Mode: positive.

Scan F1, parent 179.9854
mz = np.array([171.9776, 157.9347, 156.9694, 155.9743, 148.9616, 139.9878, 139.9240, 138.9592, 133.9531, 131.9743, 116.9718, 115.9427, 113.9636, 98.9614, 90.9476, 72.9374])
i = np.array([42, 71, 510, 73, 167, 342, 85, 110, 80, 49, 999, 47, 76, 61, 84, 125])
Likely iron adduct ion: FeC5H6N3O+. Estimated probability 0.97. Eluted at 479 s.

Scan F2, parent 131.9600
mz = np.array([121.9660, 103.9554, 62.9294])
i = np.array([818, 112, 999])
Reads as inorganic or metal-containing ion. Estimated probability 0.80. Eluted at 480 s.

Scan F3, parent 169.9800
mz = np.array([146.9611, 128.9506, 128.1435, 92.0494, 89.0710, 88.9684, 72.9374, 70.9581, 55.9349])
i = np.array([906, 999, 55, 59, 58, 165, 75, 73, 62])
Reads as inorganic or metal-containing ion. Estimated probability 0.80. Eluted at 480 s.

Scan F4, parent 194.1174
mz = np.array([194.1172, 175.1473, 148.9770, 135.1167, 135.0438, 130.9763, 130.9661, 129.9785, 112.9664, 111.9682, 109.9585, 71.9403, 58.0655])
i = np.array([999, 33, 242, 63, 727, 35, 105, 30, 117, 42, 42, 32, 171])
C11H16NO2+; most likely C11H16NO2 as [M]+. No structure assigned. Estimated probability 0.73. Eluted at 482 s.
Ranked candidates for C11H16NO2 [M]+: (4-carboxyphenyl)methyl-trimethylazanium, C[N+](C)(C)Cc1ccc(C(=O)O)cc1, p=53% | none of these, p=47%
Assigned peaks: m/z 194.1172 C11H16NO2+ (precursor) | m/z 135.1167 C10H15+ (CHNO2 lost) | m/z 135.0438 C8H7O2+ (C3H9N lost) | m/z 58.0655 C3H8N+

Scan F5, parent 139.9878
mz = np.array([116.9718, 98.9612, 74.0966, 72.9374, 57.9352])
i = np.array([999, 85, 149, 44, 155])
Reads as inorganic or metal-containing ion. This scan alone may not settle the call. Estimated probability 0.78. Eluted at 483 s.

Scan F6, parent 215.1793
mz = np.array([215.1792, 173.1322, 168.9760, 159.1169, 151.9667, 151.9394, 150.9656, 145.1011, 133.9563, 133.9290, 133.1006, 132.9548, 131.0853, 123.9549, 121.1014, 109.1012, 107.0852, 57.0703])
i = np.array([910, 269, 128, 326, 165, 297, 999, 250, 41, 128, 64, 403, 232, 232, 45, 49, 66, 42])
Ion formula probably C16H23+. This scan alone may not settle the call. Some main peaks are unassigned, so the spectrum may be mixed. Eluted at 483 s.

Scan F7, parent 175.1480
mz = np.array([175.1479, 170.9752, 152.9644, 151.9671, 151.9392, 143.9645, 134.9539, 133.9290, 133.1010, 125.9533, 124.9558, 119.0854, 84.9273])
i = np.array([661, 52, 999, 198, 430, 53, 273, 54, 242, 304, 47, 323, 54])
Ion formula probably C13H19+. Some main peaks are unassigned, so the spectrum may be mixed. Eluted at 484 s.

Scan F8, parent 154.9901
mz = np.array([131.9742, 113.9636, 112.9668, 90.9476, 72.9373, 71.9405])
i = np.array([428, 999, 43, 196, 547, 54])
Reads as inorganic or metal-containing ion. Estimated probability 0.80. Eluted at 485 s.

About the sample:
Sample origin: Rattus
Instrument: Q Exactive
Study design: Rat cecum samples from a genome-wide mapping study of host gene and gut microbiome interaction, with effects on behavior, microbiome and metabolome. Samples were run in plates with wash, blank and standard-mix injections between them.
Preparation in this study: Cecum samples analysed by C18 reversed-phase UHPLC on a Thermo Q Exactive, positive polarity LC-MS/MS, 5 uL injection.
Material: cecum
Method: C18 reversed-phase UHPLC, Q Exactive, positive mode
Title: SEED - Rat Cecum
Tags: SEED, CMI, rat, cecum
